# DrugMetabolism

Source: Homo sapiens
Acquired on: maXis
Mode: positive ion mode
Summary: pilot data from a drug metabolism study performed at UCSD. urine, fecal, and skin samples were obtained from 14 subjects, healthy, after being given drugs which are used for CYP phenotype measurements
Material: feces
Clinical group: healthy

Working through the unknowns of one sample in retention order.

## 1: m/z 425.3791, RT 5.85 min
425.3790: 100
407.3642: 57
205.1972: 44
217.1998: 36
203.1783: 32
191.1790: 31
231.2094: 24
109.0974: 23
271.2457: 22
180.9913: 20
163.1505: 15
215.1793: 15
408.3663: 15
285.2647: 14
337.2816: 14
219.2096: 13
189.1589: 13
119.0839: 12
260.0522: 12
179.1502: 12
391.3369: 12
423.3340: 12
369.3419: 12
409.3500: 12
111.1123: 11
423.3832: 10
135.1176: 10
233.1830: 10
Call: Ion formula C30H49O+; adduct and structure open.

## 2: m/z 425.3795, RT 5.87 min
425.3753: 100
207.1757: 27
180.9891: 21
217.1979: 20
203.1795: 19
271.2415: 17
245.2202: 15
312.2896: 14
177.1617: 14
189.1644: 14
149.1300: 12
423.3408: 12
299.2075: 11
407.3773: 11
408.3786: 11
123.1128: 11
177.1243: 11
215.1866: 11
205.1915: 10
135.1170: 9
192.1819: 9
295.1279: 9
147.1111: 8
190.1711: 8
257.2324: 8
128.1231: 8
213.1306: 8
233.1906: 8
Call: Ion formula C30H49O+; adduct and structure open. This scan alone may not settle the call.

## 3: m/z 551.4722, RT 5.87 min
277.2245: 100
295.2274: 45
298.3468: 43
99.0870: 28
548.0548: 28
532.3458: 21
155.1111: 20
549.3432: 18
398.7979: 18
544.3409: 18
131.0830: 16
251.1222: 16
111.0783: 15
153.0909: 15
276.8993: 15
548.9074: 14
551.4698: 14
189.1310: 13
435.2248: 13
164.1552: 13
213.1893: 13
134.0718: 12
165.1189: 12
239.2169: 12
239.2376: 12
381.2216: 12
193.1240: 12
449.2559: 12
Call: Tentative composition C34H63O5+. This scan alone may not settle the call.
